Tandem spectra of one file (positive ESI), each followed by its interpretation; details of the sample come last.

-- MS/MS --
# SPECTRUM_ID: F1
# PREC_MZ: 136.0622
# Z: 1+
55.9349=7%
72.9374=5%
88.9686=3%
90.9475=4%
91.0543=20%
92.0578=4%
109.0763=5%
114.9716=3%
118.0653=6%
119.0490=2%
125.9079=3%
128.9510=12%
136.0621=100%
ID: Best ion formula, uncertain: C5H6N5+. Retention time: 0.0 min.

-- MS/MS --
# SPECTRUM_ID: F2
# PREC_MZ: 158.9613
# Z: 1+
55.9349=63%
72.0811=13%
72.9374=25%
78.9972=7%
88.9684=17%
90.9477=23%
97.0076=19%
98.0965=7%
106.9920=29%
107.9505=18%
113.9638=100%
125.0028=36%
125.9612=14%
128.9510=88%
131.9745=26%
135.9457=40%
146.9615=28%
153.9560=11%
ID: Likely inorganic or metal-containing ion. Retention time: 0.1 min.

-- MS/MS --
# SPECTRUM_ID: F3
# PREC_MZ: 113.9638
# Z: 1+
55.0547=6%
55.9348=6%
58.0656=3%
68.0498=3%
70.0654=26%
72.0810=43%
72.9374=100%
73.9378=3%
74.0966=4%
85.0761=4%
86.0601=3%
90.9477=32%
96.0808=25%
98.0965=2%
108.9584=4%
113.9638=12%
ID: No formula scored well. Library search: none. Retention time: 0.1 min.

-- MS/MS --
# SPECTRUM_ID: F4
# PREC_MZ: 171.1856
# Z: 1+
72.0810=8% (C4H10N+ (C6H13N lost))
86.0965=3%
89.9399=3%
100.1121=100% (C6H14N+ (C4H9N lost))
101.1155=6%
107.9505=3%
113.1074=2%
125.9612=3%
128.1436=8% (C8H18N+ (C2H5N lost))
130.9667=11%
142.1467=5%
148.9771=16%
149.9405=2%
171.1856=6% (C10H23N2+ (precursor))
ID: C10H23N2+; most likely C10H22N2 as [M+H]+. No structure assigned. A better scan would help confirm this. Retention time: 0.1 min.
Possible structures for C10H22N2 [M+H]+ (probability): N,N,N',N'-tetraethylethene-1,2-diamine, CCN(C=CN(CC)CC)CC (16%) | not listed (84%)

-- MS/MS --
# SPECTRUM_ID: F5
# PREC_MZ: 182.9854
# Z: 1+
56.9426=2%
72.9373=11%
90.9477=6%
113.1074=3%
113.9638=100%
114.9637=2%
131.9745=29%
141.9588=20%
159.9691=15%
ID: Likely inorganic or metal-containing ion. Retention time: 0.1 min.

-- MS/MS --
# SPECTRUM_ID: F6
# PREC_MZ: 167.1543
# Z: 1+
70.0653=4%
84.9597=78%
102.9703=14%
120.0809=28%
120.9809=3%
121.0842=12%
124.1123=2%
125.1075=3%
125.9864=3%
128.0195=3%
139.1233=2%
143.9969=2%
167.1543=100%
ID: Best ion formula, uncertain: C10H19N2+. May be an in-source fragment. Much of the strong signal is not assigned to this ion. Retention time: 0.1 min.

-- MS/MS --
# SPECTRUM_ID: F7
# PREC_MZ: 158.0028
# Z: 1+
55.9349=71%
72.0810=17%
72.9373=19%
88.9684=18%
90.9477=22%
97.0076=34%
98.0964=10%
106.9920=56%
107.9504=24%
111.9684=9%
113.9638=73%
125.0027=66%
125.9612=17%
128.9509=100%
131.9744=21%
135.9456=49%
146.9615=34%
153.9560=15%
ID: Likely inorganic or metal-containing ion. Retention time: 0.1 min.

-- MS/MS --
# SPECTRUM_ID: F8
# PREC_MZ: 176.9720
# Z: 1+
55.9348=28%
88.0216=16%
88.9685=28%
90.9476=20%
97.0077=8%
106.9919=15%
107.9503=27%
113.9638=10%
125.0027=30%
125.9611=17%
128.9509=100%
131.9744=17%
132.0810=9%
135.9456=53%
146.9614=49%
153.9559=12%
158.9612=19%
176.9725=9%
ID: Likely inorganic or metal-containing ion. Retention time: 0.1 min.

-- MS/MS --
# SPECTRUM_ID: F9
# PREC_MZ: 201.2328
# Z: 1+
86.0965=26% (C5H12N+)
90.9477=4%
97.9050=3%
115.9797=5%
116.9747=6%
128.1436=100% (C8H18N+ (C4H11N lost))
128.9510=7%
129.1469=9%
131.9742=19%
132.9590=4%
132.9697=14%
150.9802=3%
155.9748=7%
159.9690=4%
160.9645=4%
177.9566=7%
177.9799=6%
184.0428=4%
ID: C12H29N2+; most likely C12H28N2 as [M+H]+. No structure assigned. Retention time: 0.1 min.
Possible structures for C12H28N2 [M+H]+ (probability): N,N,N',N'-tetraethylbutane-1,4-diamine, CCN(CC)CCCCN(CC)CC (10%) | not listed (90%)

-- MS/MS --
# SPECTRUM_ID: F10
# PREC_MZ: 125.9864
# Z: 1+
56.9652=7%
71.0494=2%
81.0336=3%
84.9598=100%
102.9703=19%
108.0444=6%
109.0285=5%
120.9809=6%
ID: Probably not a sample metabolite as such: calcium adduct ion, CaC3H4NO2+. Retention time: 0.1 min.

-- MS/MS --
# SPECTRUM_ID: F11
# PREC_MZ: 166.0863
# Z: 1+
84.9598=59%
102.9702=10%
103.0542=3%
120.0809=100% (C8H10N+ (CH2O2 lost))
120.9809=4%
121.0843=10%
125.9865=2%
131.0494=3%
142.9671=2%
143.9970=4%
166.0862=3% (C9H12NO2+ (precursor))
ID: Tentatively Phenylalanine, NC(Cc1ccccc1)C(=O)O (C9H11NO2, [M+H]+). Retention time: 0.1 min.
Possible structures for C9H11NO2 [M+H]+ (probability): Phenylalanine, NC(Cc1ccccc1)C(=O)O (50%) | not listed (50%)

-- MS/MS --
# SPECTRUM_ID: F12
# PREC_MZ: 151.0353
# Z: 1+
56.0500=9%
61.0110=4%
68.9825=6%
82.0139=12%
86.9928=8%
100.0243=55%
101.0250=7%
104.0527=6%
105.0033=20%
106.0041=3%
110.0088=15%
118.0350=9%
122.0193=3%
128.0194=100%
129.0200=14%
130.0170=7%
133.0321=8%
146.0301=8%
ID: Probably not a sample metabolite as such: magnesium adduct ion, MgC5H7N2O2+. Retention time: 0.1 min.

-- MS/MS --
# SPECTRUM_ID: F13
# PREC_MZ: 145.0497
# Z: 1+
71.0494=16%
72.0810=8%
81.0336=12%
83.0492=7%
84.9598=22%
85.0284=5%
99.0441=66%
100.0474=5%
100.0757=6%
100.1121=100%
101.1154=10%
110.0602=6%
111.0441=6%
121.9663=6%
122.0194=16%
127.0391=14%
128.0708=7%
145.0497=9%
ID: Composition C6H9O4+; not identified further. Much of the strong signal is not assigned to this ion. Retention time: 0.1 min.

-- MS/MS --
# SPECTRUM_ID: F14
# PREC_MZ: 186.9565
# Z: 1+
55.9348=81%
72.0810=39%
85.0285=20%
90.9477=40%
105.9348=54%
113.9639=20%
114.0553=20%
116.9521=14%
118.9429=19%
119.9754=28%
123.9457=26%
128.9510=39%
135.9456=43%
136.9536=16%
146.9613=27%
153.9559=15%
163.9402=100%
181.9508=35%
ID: Likely inorganic or metal-containing ion. Retention time: 0.1 min.

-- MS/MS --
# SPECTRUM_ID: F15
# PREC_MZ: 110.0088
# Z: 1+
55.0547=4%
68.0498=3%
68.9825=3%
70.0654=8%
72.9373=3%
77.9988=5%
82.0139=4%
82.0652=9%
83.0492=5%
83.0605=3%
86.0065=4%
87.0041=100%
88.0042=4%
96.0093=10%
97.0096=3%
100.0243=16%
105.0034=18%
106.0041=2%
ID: Probably not a sample metabolite as such: magnesium adduct ion, MgC3H4NO2+. Retention time: 0.1 min.

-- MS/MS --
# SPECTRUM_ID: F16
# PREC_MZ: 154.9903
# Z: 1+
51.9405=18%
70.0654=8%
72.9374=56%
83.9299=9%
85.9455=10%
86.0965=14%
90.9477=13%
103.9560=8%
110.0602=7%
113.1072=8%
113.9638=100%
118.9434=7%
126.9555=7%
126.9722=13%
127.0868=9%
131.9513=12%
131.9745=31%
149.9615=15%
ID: Likely inorganic or metal-containing ion. Retention time: 0.1 min.

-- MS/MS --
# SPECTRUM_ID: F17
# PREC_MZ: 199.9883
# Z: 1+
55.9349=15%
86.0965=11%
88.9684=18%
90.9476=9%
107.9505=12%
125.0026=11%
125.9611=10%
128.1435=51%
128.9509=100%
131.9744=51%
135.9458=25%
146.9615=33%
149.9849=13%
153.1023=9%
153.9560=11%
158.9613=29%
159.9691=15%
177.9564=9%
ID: Likely inorganic or metal-containing ion. Retention time: 0.1 min.

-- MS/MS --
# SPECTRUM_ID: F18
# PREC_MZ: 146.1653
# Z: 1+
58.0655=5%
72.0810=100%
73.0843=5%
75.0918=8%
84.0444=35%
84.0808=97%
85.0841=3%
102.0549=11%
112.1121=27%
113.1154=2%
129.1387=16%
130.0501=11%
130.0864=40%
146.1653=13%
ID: [M+H]+ of C7H19N3: spermidine, NCCCCNCCCN. Much of the strong signal is not assigned to this ion. Retention time: 0.2 min.

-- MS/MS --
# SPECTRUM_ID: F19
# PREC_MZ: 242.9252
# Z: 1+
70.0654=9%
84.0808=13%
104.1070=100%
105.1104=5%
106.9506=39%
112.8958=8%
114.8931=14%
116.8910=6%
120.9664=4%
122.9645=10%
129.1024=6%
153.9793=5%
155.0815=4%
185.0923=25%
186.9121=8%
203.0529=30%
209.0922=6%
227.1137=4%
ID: Likely inorganic or metal-containing ion. A better scan would help confirm this. Retention time: 0.2 min.

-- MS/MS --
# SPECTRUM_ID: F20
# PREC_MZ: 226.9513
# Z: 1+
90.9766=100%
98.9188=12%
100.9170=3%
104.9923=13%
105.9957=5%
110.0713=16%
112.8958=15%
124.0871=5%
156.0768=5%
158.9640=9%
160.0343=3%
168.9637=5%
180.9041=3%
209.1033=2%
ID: Probably not a sample metabolite as such: salt cluster ion, C3HO4F3Na3+. Retention time: 0.2 min.

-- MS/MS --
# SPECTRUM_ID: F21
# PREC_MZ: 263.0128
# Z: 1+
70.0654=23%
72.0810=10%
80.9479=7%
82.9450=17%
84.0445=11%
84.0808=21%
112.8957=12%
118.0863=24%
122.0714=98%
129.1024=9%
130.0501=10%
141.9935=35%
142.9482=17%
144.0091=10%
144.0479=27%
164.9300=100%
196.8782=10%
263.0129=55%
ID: Composition C6H12N2NaO4S2+; not identified further. This ion alone may not settle the call. Retention time: 0.2 min.

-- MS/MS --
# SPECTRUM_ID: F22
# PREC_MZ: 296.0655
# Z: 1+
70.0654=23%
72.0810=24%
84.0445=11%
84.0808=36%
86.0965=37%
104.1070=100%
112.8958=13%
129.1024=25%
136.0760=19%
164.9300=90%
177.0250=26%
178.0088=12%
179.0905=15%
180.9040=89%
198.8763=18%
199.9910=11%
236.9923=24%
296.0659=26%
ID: Best ion formula, uncertain: C8H20KNO6P+. This ion alone may not settle the call. Retention time: 0.2 min.

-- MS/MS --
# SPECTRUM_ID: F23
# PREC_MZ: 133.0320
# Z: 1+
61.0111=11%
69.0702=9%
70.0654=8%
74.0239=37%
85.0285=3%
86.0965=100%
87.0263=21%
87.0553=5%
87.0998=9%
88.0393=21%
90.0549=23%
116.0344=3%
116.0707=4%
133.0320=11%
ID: Losses from the precursor: CH2O2 to 87.0263. Low-mass fragments fit 87.0553 C3H7N2O+, 69.0702 C5H9+. No formula scored well. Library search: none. Retention time: 0.3 min.

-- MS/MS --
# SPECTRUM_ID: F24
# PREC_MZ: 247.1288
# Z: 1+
55.0547=5% (C4H7+)
70.0654=3%
72.0810=100% (C4H10N+)
73.0843=5%
84.0444=4% (C4H6NO+)
84.0808=8% (C5H10N+)
86.0964=11% (C5H12N+)
102.0550=3%
129.1024=3%
130.0501=12% (C5H8NO3+)
147.0765=8% (C5H11N2O3+)
147.1129=2%
148.0605=34% (C5H10NO4+ (C5H9NO lost))
247.1287=7% (C10H19N2O5+ (precursor))
ID: C10H19N2O5+; most likely C10H18N2O5 as [M+H]+. No structure assigned. Class: Carboxylic acids and derivatives. Retention time: 0.3 min.
Possible structures for C10H18N2O5 [M+H]+ (probability): Val-Glu, CC(C)C(N)C(=O)NC(CCC(=O)O)C(=O)O (30%) | gamma-glutamylvaline, CC(C)C(NC(=O)CCC(N)C(=O)O)C(=O)O (4%) | not listed (66%)

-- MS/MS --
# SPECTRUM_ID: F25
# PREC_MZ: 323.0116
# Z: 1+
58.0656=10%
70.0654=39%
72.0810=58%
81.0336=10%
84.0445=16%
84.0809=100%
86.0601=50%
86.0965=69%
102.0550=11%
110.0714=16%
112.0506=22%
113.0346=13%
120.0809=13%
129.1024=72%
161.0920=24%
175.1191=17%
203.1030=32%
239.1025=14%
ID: Low-mass fragments fit 120.0809 C8H10N+, 113.0346 C4H5N2O2+, 112.0506 C4H6N3O+, 110.0714 C5H8N3+, 102.0550 C4H8NO2+, 86.0965 C5H12N+, 86.0601 C4H8NO+, 84.0809 C5H10N+, 84.0445 C4H6NO+, 81.0336 C5H5O+, 72.0810 C4H10N+, 70.0654 C4H8N+, 58.0656 C3H8N+. Possible markers: 110.0714 (histidine immonium), 86.0965 (leucine or isoleucine immonium), 84.0809 (lysine or pipecolate immonium). No formula scored well. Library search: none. Retention time: 0.3 min.

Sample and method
Organism or sample type: Campylobacter jejuni
Mass spectrometer: Q Exactive
Preparation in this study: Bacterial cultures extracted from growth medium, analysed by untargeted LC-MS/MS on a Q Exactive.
Treatment: bile acids added
Material: bacterial culture
Strain: G000509875 | Campylobacter jejuni AS-84-79
Time: 0 h
Dataset: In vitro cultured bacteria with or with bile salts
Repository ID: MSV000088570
